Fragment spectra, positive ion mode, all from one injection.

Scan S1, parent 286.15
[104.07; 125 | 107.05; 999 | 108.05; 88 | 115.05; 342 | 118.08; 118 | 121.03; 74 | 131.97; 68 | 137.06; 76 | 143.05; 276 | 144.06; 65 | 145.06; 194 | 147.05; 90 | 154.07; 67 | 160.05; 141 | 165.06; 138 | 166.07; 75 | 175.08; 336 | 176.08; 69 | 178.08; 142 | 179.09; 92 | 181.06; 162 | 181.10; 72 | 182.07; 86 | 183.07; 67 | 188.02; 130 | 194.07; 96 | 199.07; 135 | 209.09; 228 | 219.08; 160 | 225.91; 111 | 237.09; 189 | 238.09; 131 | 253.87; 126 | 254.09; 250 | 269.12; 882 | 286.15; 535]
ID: Likely Coclaurine, COc1cc2c(cc1O)C(Cc1ccc(O)cc1)NCC2 or a close isomer (C17H19NO3, [M+H]+). Class: Isoquinolines and derivatives. tR 122 s.
Chance of each structure for C17H19NO3 [M+H]+: Coclaurine, COc1cc2c(cc1O)C(Cc1ccc(O)cc1)NCC2, p=0.36; COc1cc2c(cc1O)CCNC2Cc1ccc(O)cc1, p=0.22; COc1cc2c(cc1O)C(Cc1ccccc1O)NCC2, p=0.07; COc1cc2c(cc1O)C(Cc1cccc(O)c1)NCC2, p=0.03; other, p=0.32

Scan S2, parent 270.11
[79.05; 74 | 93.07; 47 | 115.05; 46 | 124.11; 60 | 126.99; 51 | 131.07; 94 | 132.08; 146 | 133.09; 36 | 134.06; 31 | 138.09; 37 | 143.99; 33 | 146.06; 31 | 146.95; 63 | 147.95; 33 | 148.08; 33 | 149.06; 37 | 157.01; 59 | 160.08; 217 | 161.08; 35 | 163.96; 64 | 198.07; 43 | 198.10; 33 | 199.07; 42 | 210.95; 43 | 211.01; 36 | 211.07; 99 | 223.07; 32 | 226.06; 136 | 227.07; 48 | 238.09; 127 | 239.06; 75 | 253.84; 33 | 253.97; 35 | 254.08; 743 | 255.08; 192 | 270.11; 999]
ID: Ion formula probably C16H16NO3+. tR 131 s.

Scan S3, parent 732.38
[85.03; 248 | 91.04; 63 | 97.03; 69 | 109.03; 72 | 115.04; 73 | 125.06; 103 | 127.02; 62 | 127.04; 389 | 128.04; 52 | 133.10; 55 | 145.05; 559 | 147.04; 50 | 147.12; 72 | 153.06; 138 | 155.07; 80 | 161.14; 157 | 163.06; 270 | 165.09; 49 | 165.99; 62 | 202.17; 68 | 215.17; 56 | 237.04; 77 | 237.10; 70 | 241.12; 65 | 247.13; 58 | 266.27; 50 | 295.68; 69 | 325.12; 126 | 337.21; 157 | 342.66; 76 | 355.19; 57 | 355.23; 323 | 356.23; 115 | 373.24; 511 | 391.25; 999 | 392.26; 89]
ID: Likely formula C35H54O15 ([M+NH4]+, ion C35H58NO15+). Class: Steroids and steroid derivatives. tR 142 s.
Chance of each structure for C35H54O15 [M+NH4]+: CC12CCC(OC3OC(CO)C(OC4OC(CO)C(O)C(O)C4O)C(O)C3O)CC1CCC1C2CC(O)C2(C)C(C3=CC(=O)OC3)CCC12O, p=0.07; CC12CCC(OC3OC(CO)C(OC4OC(CO)C(O)C(O)C4O)C(O)C3O)CC1CCC1C2CCC2(C)C(O)(C3=CC(=O)OC3)CCC12O, p=0.06; other, p=0.87

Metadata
MS platform: Maxis II HD Bruker q-TOF
Run type: standard
Dataset: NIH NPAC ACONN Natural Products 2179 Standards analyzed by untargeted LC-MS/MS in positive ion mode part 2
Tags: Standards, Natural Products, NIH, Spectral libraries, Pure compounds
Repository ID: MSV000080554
